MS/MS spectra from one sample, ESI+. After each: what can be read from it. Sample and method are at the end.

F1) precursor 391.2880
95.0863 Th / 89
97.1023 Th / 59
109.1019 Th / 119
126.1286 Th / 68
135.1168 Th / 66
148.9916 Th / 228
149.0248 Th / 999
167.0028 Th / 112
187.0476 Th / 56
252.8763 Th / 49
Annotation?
Ion C24H39O4+, likely [M+H]+ of C24H38O4; structure open. Class: Benzene and substituted derivatives. Eluted at 57.6 min.
Fragment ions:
95.0863 C7H11+
97.1023 C7H13+
109.1019 C8H13+
149.0248 C8H5O3+
Candidates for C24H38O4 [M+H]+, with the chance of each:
Dioctyl Phthalate, CCCCCCCCOC(=O)c1ccccc1C(=O)OCCCCCCCC, p=0.06
Diisooctyl phthalate, CC(C)CCCCCOC(=O)c1ccccc1C(=O)OCCCCCC(C)C, p=0.06
Di-n-2-propylpentylphthalate, CCCC(CCC)COC(=O)c1ccccc1C(=O)OCC(CCC)CCC, p=0.05
not listed, p=0.83

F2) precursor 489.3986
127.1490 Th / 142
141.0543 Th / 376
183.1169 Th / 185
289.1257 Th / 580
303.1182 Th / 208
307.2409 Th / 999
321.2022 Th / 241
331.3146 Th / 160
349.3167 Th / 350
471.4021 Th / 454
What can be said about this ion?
Ion formula probably C31H53O4+. A better scan would help confirm this. Much of the strong signal is not assigned to this ion. Eluted at 60.7 min.

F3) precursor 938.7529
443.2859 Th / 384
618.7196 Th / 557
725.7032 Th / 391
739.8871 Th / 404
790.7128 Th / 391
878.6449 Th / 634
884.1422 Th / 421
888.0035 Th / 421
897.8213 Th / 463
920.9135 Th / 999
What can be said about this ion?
Ion formula probably C58H100NO8+. Another ion of the same compound would help confirm this. Eluted at 60.4 min.

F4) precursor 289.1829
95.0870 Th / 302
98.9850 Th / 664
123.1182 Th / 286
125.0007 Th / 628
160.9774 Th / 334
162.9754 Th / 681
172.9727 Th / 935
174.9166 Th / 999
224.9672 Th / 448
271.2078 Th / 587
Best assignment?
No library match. No confident formula. Fragments with one fitting formula: 123.1182 C9H15+, 95.0870 C7H11+. Eluted at 61.0 min.

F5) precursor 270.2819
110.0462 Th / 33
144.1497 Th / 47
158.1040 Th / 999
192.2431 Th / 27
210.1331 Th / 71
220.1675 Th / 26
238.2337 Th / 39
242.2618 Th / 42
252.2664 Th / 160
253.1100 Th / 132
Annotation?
Ion formula probably C17H36NO+. Much of the strong signal is not assigned to this ion. Eluted at 61.5 min.

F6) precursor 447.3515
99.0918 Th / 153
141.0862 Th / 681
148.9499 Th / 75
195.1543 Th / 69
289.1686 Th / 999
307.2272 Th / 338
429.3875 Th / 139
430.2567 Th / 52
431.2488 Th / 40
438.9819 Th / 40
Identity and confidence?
The ion is C28H47O4+. A better scan would help confirm this. Much of the strong signal is not assigned to this ion. Eluted at 52.8 min.

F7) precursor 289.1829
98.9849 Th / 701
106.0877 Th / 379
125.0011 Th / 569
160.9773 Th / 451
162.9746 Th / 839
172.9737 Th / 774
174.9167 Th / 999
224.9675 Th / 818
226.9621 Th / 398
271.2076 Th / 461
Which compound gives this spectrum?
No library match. No confident formula. Eluted at 62.0 min.

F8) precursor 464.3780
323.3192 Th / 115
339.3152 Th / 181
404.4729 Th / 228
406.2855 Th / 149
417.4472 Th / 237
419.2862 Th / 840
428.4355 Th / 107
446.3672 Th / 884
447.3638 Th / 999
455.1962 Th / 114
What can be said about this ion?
Ion formula probably C28H50NO4+. Much of the strong signal is not assigned to this ion. Eluted at 57.2 min.

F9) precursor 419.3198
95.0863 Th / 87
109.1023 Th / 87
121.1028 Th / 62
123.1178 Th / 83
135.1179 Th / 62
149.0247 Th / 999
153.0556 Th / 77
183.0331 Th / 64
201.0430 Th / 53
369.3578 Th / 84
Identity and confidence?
Ion C26H43O4+, likely [M+H]+ of C26H42O4; structure open. Class: Benzene and substituted derivatives. Eluted at 56.3 min.
Fragment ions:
95.0863 C7H11+
109.1023 C8H13+
121.1028 C9H13+
123.1178 C9H15+
135.1179 C10H15+
149.0247 C8H5O3+
153.0556 C8H9O3+

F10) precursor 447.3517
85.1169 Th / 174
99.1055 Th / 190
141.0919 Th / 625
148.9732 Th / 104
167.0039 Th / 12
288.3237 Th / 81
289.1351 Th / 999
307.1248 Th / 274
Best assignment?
Ion C28H47O4+, likely [M+H]+ of C28H46O4; structure open. Much of the strong signal is not assigned to this ion. Eluted at 58.1 min.

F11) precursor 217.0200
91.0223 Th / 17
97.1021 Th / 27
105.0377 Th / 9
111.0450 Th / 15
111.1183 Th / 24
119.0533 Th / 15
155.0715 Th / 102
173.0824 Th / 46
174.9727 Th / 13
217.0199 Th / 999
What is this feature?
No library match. No confident formula. Mass differences fit C3H6 to 174.9727. Eluted at 50.5 min.

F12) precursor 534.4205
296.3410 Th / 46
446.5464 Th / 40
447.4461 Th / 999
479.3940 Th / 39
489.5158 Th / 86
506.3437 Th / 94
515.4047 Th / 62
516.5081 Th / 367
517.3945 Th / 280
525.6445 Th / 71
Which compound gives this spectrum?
Ion formula probably C32H56NO5+. Much of the strong signal is not assigned to this ion. Eluted at 56.7 min.

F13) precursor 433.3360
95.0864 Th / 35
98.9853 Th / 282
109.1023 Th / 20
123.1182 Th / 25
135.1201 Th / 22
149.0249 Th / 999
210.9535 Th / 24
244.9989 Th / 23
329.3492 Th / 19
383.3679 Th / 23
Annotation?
Ion formula probably C27H45O4+. Eluted at 60.0 min.
Fragment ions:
149.0249 C8H5O3+
Candidates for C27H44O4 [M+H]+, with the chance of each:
2-O-decyl 1-O-nonyl benzene-1,2-dicarboxylate, CCCCCCCCCCOC(=O)c1ccccc1C(=O)OCCCCCCCCC, p=0.16
not listed, p=0.84

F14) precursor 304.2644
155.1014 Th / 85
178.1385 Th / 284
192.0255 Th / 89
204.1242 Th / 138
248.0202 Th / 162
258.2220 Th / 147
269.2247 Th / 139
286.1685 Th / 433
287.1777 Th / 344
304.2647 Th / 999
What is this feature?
The ion is C18H35NNaO+. Another ion of the same compound would help confirm this. Eluted at 51.6 min.

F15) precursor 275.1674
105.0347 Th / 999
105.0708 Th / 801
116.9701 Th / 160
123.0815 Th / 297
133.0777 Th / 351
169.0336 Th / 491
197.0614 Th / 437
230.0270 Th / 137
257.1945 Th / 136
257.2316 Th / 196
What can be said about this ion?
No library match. No confident formula. Eluted at 54.4 min.

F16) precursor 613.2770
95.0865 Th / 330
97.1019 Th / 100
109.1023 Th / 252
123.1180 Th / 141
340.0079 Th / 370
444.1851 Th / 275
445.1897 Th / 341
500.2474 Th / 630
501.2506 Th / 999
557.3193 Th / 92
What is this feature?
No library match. Formula candidates: C27H41N4O12+ 0.09. Fragments with one fitting formula: 123.1180 C9H15+, 109.1023 C8H13+, 97.1019 C7H13+, 95.0865 C7H11+. Eluted at 58.3 min.

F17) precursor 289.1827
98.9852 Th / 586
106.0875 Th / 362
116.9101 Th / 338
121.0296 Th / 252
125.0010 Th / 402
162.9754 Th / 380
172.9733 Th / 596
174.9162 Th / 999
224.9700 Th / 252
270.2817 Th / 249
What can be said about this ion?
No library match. No confident formula. Eluted at 63.6 min.

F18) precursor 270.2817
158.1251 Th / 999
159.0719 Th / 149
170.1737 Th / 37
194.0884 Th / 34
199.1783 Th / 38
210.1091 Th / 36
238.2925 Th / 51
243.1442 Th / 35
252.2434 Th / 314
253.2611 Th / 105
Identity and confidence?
Ion formula probably C17H36NO+. Much of the strong signal is not assigned to this ion. Eluted at 58.5 min.

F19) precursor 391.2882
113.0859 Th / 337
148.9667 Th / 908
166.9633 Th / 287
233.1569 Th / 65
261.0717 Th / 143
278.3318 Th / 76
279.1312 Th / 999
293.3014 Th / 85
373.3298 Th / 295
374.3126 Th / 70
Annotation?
Ion formula probably C24H39O4+. Much of the strong signal is not assigned to this ion. Eluted at 63.5 min.

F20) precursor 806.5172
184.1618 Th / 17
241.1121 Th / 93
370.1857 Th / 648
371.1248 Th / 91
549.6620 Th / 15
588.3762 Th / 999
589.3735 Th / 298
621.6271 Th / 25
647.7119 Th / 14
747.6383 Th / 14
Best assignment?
Ion C48H69N3NaO6+, likely [M+Na]+ of C48H69N3O6; structure open. Class: Benzene and substituted derivatives. A better scan would help confirm this. Eluted at 53.1 min.
Fragment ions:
370.1857 C25H24NO2+
371.1248 C17H20N2NaO6+
588.3762 C37H50NO5+
Candidates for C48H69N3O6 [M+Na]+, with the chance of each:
Irganox 3114, CC(C)(C)c1cc(Cn2c(=O)n(Cc3cc(C(C)(C)C)c(O)c(C(C)(C)C)c3)c(=O)n(Cc3cc(C(C)(C)C)c(O)c(C(C)(C)C)c3)c2=O)cc(C(C)(C)C)c1O, p=0.30
not listed, p=0.70

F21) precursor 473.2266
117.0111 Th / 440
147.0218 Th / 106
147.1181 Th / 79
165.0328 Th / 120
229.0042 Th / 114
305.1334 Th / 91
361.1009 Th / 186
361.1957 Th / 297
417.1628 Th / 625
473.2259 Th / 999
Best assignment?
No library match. No confident formula. Mass differences fit C4H8 to 417.1628. Fragments with one fitting formula: 147.1181 C11H15+. Eluted at 51.0 min.

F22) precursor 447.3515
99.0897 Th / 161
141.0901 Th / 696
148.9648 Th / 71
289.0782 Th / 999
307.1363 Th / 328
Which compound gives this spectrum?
Ion formula probably C28H47O4+. Much of the strong signal is not assigned to this ion. Eluted at 63.4 min.

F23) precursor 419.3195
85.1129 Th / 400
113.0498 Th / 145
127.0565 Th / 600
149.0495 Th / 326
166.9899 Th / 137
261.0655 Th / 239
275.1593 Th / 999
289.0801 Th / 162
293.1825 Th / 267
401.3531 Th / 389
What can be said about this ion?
The ion is C26H43O4+. A better scan would help confirm this. Much of the strong signal is not assigned to this ion. Eluted at 57.5 min.

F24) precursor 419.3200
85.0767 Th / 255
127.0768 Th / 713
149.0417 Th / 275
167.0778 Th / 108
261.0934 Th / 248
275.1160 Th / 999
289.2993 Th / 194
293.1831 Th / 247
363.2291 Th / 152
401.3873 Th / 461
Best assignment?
The ion is C26H43O4+. A better scan would help confirm this. Much of the strong signal is not assigned to this ion. Eluted at 58.7 min.

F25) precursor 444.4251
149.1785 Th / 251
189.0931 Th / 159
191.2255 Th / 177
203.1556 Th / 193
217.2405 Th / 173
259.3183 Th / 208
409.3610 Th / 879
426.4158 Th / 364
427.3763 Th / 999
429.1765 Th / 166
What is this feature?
The ion is C30H54NO+. A better scan would help confirm this. Much of the strong signal is not assigned to this ion. Eluted at 63.0 min.

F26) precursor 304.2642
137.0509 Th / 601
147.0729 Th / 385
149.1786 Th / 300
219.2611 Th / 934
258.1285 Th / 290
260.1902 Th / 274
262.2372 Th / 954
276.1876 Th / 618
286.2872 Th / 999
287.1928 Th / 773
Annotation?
Ion formula probably C18H35NNaO+. Another ion of the same compound would help confirm this. Much of the strong signal is not assigned to this ion. Eluted at 52.9 min.

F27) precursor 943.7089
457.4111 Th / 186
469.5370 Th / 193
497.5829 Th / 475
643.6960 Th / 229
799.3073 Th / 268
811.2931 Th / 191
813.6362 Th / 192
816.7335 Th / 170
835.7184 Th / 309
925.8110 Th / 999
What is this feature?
Ion formula probably C58H96NaO8+. Another ion of the same compound would help confirm this. Much of the strong signal is not assigned to this ion. Eluted at 61.3 min.

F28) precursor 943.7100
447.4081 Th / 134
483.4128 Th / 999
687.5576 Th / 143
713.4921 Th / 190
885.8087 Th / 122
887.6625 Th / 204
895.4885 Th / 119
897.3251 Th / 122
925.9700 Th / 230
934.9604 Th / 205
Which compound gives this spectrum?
Ion formula probably C58H96NaO8+. Another ion of the same compound would help confirm this. Eluted at 58.0 min.

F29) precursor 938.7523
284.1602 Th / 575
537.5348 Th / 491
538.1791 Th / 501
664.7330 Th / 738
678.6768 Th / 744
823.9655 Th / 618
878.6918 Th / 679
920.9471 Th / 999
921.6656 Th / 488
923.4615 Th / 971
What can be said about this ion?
Ion formula probably C58H100NO8+. Another ion of the same compound would help confirm this. Eluted at 61.4 min.

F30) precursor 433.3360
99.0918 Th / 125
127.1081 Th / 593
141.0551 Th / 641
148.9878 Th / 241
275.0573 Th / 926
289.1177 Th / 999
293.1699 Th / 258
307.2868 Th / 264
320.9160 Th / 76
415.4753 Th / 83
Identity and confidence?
Ion formula probably C27H45O4+. A better scan would help confirm this. Much of the strong signal is not assigned to this ion. Eluted at 58.9 min.

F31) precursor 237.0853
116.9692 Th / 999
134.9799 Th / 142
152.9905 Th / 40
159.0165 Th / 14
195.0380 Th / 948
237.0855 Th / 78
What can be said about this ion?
Likely calcium adduct ion: CaC8H21O3S+. Eluted at 52.4 min.

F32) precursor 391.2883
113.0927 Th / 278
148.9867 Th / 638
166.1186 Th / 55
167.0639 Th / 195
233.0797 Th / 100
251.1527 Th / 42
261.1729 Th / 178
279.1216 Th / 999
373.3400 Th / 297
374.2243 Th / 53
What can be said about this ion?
The ion is C24H39O4+. A better scan would help confirm this. Much of the strong signal is not assigned to this ion. Eluted at 58.7 min.

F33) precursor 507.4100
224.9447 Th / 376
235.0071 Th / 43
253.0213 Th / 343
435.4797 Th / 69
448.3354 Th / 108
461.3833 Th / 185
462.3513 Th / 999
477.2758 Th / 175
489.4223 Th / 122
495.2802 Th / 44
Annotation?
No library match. No confident formula. Mass differences fit C2H7N to 462.3513, C3H9N to 448.3354. Eluted at 57.8 min.

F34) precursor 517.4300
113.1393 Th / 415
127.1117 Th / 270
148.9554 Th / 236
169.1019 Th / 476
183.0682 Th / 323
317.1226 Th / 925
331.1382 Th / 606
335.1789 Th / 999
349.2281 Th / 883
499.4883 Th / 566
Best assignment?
Ion formula probably C33H57O4+. A better scan would help confirm this. Much of the strong signal is not assigned to this ion. Eluted at 63.7 min.

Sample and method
Organism: Mus musculus
MS platform: LTQ Orbitrap Velos
Preparation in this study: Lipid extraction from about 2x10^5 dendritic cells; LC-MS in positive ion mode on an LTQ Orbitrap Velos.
Sample: time: 4 h; method: lipidomics, positive mode, LTQ Orbitrap Velos; treatment: West Nile virus wild type (WNV-NY); material: dendritic cells
Project: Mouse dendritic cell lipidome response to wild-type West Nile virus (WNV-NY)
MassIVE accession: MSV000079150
